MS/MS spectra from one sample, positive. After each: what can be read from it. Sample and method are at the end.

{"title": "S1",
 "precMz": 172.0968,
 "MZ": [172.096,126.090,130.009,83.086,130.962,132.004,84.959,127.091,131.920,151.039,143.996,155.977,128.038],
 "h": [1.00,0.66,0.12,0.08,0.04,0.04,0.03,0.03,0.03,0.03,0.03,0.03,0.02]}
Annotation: C8H14NO3+; most likely C8H13NO3 as [M+H]+. No structure assigned. Confidence 0.76. tR 135 s.
Chance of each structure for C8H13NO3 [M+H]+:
- Levetiracetam acid, CCC(C(=O)O)N1CCCC1=O (0.06)
- 8-oxoazocane-2-carboxylic acid, O=C1CCCCCC(C(=O)O)N1 (0.04)
- something else (0.90)
Peak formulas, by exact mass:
- 172.096: precursor
- 126.090: C7H12NO+ (CH2O2 lost)
- 83.086: C6H11+ (C2H3NO3 lost)

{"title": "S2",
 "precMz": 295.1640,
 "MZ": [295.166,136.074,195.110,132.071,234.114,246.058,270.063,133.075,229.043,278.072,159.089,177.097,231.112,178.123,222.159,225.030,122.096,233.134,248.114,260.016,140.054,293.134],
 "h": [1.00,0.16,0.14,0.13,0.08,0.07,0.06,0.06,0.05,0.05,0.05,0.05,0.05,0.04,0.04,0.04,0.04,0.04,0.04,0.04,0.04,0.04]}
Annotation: Ion formula C15H23N2O4+; adduct and structure open. This scan alone may not settle the call. tR 137 s.

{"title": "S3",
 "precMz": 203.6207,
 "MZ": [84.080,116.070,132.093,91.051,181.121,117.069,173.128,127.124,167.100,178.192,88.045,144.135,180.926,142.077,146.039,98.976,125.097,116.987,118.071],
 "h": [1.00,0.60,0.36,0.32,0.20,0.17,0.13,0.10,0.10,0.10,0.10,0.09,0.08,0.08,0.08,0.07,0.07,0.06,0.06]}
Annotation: No annotation. tR 139 s.

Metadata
Organism: Homo sapiens
Instrument: maXis impact HD
Study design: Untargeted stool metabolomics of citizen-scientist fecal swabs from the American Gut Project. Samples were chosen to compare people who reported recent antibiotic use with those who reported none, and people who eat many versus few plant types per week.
Material: stool (fecal swab)
Extract: 90% ethanol-water
Method: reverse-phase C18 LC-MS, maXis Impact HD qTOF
Data set: American Gut Phase 1 - Metabolomics
